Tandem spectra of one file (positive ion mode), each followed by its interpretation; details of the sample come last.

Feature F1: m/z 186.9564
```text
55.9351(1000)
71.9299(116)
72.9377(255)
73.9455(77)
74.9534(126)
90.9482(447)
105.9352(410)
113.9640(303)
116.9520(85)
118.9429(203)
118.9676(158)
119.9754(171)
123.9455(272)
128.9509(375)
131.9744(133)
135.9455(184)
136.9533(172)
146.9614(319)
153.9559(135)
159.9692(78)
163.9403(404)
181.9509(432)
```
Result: Likely inorganic or metal-containing ion. tR 8.6 min.

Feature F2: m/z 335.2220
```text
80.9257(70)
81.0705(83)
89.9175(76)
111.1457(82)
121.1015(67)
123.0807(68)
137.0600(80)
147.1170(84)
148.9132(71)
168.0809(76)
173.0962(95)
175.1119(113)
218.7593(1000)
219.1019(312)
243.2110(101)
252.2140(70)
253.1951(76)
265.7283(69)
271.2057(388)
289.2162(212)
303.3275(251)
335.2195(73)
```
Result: C20H31O4+; most likely C20H30O4 as [M+H]+. No structure assigned. Some main peaks are unassigned, so the spectrum may be mixed. tR 8.3 min.

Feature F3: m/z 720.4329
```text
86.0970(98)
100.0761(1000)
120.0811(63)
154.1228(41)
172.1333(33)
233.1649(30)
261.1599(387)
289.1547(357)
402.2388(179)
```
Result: [M+H]+ of C40H57N5O7; probably Carfilzomib, CC(C)CC(NC(=O)C(CCc1ccccc1)NC(=O)CN1CCOCC1)C(=O)NC(Cc1ccccc1)C(=O)NC(CC(C)C)C(=O)C1(C)CO1 or a near isomer. Class: Polypeptides. tR 7.7 min.
Peak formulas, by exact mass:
  m/z 86.0970 C5H12N+
  m/z 100.0761 C5H10NO+
  m/z 120.0811 C8H10N+
  m/z 154.1228 C9H16NO+
  m/z 261.1599 C15H21N2O2+
  m/z 289.1547 C16H21N2O3+
  m/z 402.2388 C22H32N3O4+
Possible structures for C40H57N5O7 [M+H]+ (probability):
  Carfilzomib, CC(C)CC(NC(=O)C(CCc1ccccc1)NC(=O)CN1CCOCC1)C(=O)NC(Cc1ccccc1)C(=O)NC(CC(C)C)C(=O)C1(C)CO1 0.80
  something else 0.20

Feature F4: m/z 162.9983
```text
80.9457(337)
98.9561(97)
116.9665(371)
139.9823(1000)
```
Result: Likely inorganic or metal-containing ion. tR 7.9 min.

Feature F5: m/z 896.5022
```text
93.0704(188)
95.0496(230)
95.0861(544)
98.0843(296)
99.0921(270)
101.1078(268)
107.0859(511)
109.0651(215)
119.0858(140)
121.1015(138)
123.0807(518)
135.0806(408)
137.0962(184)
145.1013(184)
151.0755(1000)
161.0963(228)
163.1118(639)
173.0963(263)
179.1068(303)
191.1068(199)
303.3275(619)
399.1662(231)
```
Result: Fragments with one fitting formula: 163.1118 C11H15O+, 151.0755 C9H11O2+, 145.1013 C11H13+, 137.0962 C9H13O+, 135.0806 C9H11O+, 123.0807 C8H11O+, 121.1015 C9H13+, 119.0858 C9H11+, 109.0651 C7H9O+, 107.0859 C8H11+, 101.1078 C5H13N2+, 99.0921 C5H11N2+, 95.0861 C7H11+, 95.0496 C6H7O+, 93.0704 C7H9+. tR 7.7 min.

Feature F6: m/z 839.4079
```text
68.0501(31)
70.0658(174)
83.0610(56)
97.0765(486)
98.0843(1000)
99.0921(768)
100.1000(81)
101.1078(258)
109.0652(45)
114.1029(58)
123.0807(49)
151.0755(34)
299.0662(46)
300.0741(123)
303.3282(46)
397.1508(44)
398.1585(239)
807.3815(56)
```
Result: [M+H]+ of C43H58N4O13; a weak lead is COC1C=COC2(C)Oc3c(C)c(O)c4c(O)c(c(C=NN5CCN(C)CC5)c(O)c4c3C2=O)NC(=O)C(CO)=CC=CC(C)C(O)C(C)C(O)C(C)C(OC(C)=O)C1C or something close to it. Class: Naphthofurans. tR 8.0 min.
Peak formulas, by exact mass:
  m/z 70.0658 C4H8N+
  m/z 83.0610 C4H7N2+
  m/z 97.0765 C5H9N2+
  m/z 99.0921 C5H11N2+
  m/z 101.1078 C5H13N2+
  m/z 109.0652 C7H9O+
  m/z 114.1029 C5H12N3+
  m/z 123.0807 C8H11O+
  m/z 299.0662 C15H11N2O5+
  m/z 300.0741 C15H12N2O5+•
  m/z 807.3815 C42H55N4O12+ loss of CH4O

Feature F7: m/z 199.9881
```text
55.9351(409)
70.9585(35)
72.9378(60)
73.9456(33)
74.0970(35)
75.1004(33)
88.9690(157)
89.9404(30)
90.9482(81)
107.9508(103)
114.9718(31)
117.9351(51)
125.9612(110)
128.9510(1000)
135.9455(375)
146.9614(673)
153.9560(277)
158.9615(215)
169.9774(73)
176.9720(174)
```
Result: Likely inorganic or metal-containing ion. tR 8.0 min.

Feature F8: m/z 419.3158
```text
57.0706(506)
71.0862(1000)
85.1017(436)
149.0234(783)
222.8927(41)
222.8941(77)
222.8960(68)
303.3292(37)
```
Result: C26H43O4+; most likely C26H42O4 as [M+H]+. No structure assigned. Class: Benzene and substituted derivatives. tR 8.6 min.
Peak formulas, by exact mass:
  m/z 57.0706 C4H9+
  m/z 71.0862 C5H11+
  m/z 85.1017 C6H13+
  m/z 149.0234 C8H5O3+
Possible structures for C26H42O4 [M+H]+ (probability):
  Diisononyl phthalate, CC(C)CCCCCCOC(=O)c1ccccc1C(=O)OCCCCCCC(C)C 0.30
  Bis(3,5,5-trimethylhexyl) phthalate, CC(CCOC(=O)c1ccccc1C(=O)OCCC(C)CC(C)(C)C)CC(C)(C)C 0.05
  bis(2,4-dimethylheptyl) benzene-1,2-dicarboxylate, CCCC(C)CC(C)COC(=O)c1ccccc1C(=O)OCC(C)CC(C)CCC 0.03
  something else 0.62

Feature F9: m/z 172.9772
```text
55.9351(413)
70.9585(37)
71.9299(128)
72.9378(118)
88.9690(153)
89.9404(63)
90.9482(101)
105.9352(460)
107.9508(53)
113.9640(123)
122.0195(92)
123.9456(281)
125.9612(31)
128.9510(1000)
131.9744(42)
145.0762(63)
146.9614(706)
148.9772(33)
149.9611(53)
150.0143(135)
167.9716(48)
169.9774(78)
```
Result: Likely inorganic or metal-containing ion. tR 8.4 min.

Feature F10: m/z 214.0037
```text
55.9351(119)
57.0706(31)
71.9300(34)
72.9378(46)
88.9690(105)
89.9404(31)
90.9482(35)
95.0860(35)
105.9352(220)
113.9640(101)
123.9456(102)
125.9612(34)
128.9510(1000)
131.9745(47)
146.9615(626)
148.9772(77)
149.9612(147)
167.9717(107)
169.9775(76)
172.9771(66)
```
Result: Likely inorganic or metal-containing ion. tR 8.3 min.

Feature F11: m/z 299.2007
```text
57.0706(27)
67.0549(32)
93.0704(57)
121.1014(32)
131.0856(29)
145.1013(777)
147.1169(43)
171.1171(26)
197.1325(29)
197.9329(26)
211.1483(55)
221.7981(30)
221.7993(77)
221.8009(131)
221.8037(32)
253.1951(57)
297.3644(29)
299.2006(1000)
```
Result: Best ion formula, uncertain: C20H27O2+. tR 8.8 min.
Peak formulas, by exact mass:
  m/z 67.0549 C5H7+
  m/z 93.0704 C7H9+
  m/z 121.1014 C9H13+
  m/z 145.1013 C11H13+
  m/z 147.1169 C11H15+
  m/z 211.1483 C16H19+ loss of C4H8O2
  m/z 253.1951 C19H25+ loss of CH2O2
  m/z 299.2006 precursor

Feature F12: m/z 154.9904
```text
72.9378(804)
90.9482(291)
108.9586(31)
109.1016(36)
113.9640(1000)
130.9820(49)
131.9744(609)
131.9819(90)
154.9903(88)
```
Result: Likely inorganic or metal-containing ion. tR 7.9 min.

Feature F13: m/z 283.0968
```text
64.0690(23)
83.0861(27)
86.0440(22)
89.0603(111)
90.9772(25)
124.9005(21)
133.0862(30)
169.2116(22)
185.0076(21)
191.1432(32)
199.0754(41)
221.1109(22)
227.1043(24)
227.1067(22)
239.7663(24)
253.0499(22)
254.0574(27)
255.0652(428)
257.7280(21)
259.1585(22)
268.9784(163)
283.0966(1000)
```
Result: Best ion formula, uncertain: C17H15O4+. tR 8.3 min.
Peak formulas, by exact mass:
  m/z 199.0754 C13H11O2+ loss of C4H4O2
  m/z 227.1067 C15H15O2+ loss of C2O2
  m/z 253.0499 C15H9O4+ loss of C2H6
  m/z 255.0652 C15H11O4+ loss of C2H4
  m/z 283.0966 precursor
Possible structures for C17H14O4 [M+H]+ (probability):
  CCOc1ccc(C=C2Oc3cc(O)ccc3C2=O)cc1 0.05
  7-ethoxy-3-(4-hydroxyphenyl)chromen-4-one, CCOc1ccc2c(=O)c(-c3ccc(O)cc3)coc2c1 0.05
  CCOc1ccccc1C=C1Oc2cc(O)ccc2C1=O 0.04
  something else 0.86

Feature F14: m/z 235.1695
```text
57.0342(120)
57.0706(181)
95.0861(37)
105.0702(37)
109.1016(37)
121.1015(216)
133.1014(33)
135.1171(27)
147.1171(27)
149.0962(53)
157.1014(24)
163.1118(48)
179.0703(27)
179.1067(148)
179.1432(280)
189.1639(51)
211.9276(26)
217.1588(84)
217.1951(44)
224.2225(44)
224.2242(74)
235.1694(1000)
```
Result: C15H23O2+; most likely C15H22O2 as [M+H]+. No structure assigned. tR 8.9 min.
Peak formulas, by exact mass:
  m/z 57.0342 C3H5O+
  m/z 57.0706 C4H9+
  m/z 95.0861 C7H11+
  m/z 105.0702 C8H9+
  m/z 109.1016 C8H13+
  m/z 121.1015 C9H13+
  m/z 133.1014 C10H13+
  m/z 135.1171 C10H15+
  m/z 147.1171 C11H15+ loss of C4H8O2
  m/z 149.0962 C10H13O+ loss of C5H10O
  m/z 157.1014 C12H13+ loss of C3H10O2
  m/z 163.1118 C11H15O+ loss of C4H8O
  m/z 179.1067 C11H15O2+ loss of C4H8
  m/z 179.1432 C12H19O+ loss of C3H4O
  m/z 189.1639 C14H21+ loss of CH2O2
  m/z 217.1588 C15H21O+ loss of H2O
  m/z 235.1694 precursor

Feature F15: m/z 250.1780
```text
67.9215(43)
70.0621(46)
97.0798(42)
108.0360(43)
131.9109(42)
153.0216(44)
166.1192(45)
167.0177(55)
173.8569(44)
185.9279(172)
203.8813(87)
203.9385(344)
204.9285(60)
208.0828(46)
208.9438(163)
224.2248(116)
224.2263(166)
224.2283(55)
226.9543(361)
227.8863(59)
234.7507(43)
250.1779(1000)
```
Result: Likely inorganic or metal-containing ion. A better scan would help confirm this. tR 8.2 min.

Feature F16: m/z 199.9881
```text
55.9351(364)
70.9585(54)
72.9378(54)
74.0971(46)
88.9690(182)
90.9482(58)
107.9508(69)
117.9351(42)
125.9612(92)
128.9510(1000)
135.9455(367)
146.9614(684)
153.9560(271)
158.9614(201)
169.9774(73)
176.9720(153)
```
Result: Likely inorganic or metal-containing ion. tR 8.7 min.

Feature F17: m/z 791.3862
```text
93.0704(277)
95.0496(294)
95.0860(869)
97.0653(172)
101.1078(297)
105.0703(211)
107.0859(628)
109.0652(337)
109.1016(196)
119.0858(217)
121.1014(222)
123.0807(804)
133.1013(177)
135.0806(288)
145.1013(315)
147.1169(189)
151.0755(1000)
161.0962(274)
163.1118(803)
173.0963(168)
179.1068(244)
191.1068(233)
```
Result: [M+H]+ of C42H54N4O11; a weak lead is COC1C=COC2(C)Oc3c(C)c(O)c4c(O)c(c5c(c4c3C2=O)=NC2(CCNCC2)N=5)NC(=O)C(C)=CC=CC(C)C(O)C(C)C(O)C(C)C(OC(C)=O)C1C or something close to it. tR 7.7 min.
Peak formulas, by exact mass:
  m/z 93.0704 C7H9+
  m/z 95.0496 C6H7O+
  m/z 95.0860 C7H11+
  m/z 97.0653 C6H9O+
  m/z 101.1078 C5H13N2+
  m/z 105.0703 C8H9+
  m/z 107.0859 C8H11+
  m/z 109.0652 C7H9O+
  m/z 109.1016 C8H13+
  m/z 119.0858 C9H11+
  m/z 121.1014 C9H13+
  m/z 123.0807 C8H11O+
  m/z 133.1013 C10H13+
  m/z 135.0806 C9H11O+
  m/z 145.1013 C11H13+
  m/z 147.1169 C11H15+
  m/z 151.0755 C9H11O2+
  m/z 161.0962 C11H13O+
  m/z 163.1118 C11H15O+
  m/z 173.0963 C12H13O+
  m/z 179.1068 C11H15O2+
  m/z 191.1068 C12H15O2+

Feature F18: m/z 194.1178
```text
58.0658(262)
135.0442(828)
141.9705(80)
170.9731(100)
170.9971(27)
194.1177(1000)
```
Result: C11H16NO2+; most likely C11H15NO2 as [M+H]+. No structure assigned. A better scan would help confirm this. tR 8.2 min.
Peak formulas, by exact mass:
  m/z 58.0658 C3H8N+
  m/z 135.0442 C8H7O2+ loss of C3H9N
  m/z 194.1177 precursor

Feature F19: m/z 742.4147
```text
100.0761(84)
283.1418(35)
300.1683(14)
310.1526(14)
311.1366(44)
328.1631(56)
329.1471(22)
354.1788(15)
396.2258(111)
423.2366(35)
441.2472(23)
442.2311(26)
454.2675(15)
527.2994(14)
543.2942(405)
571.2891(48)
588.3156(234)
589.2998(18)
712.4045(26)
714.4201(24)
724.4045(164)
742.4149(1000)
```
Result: [M+Na]+ of C40H57N5O7; probably Carfilzomib, CC(C)CC(NC(=O)C(CCc1ccccc1)NC(=O)CN1CCOCC1)C(=O)NC(Cc1ccccc1)C(=O)NC(CC(C)C)C(=O)C1(C)CO1 or a near isomer. Class: Polypeptides. tR 7.6 min.
Peak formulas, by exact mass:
  m/z 100.0761 C5H10NO+
  m/z 283.1418 C15H20N2NaO2+
  m/z 311.1366 C16H20N2NaO3+
  m/z 328.1631 C16H23N3NaO3+
  m/z 329.1471 C16H22N2NaO4+
  m/z 396.2258 C21H31N3NaO3+
  m/z 441.2472 C22H34N4NaO4+
  m/z 543.2942 C30H40N4NaO4+
  m/z 571.2891 C31H40N4NaO5+
  m/z 588.3156 C31H43N5NaO5+
  m/z 589.2998 C31H42N4NaO6+
  m/z 712.4045 C39H55N5NaO6+ loss of CH2O
  m/z 714.4201 C39H57N5NaO6+ loss of CO
  m/z 724.4045 C40H55N5NaO6+ loss of H2O
  m/z 742.4149 precursor
Possible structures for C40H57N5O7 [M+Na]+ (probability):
  Carfilzomib, CC(C)CC(NC(=O)C(CCc1ccccc1)NC(=O)CN1CCOCC1)C(=O)NC(Cc1ccccc1)C(=O)NC(CC(C)C)C(=O)C1(C)CO1 0.75
  something else 0.25

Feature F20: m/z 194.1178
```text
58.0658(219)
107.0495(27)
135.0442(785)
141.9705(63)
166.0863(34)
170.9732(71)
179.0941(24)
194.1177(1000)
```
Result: [M]+ of C11H16NO2; best candidate, uncertain: (4-carboxyphenyl)methyl-trimethylazanium, C[N+](C)(C)Cc1ccc(C(=O)O)cc1. tR 8.8 min.
Peak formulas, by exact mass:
  m/z 58.0658 C3H8N+
  m/z 135.0442 C8H7O2+ loss of C3H9N
  m/z 166.0863 C9H12NO2+ loss of C2H4
  m/z 194.1177 precursor
Possible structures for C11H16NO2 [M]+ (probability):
  (4-carboxyphenyl)methyl-trimethylazanium, C[N+](C)(C)Cc1ccc(C(=O)O)cc1 0.56
  (3-carboxyphenyl)methyl-trimethylazanium, C[N+](C)(C)Cc1cccc(C(=O)O)c1 0.06
  something else 0.38

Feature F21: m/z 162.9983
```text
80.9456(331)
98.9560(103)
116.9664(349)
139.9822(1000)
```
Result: Likely inorganic or metal-containing ion. tR 8.6 min.

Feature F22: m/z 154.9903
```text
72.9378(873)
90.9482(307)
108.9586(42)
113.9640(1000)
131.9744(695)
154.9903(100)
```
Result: Likely inorganic or metal-containing ion. tR 8.6 min.

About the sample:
Acquired on: Q Exactive HF
Preparation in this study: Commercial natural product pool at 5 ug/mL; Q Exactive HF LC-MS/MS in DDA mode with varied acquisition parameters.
Sample: material: commercial natural products pool; method: DDA, MS2 resolution 240K; dose: 5 ug/mL
Data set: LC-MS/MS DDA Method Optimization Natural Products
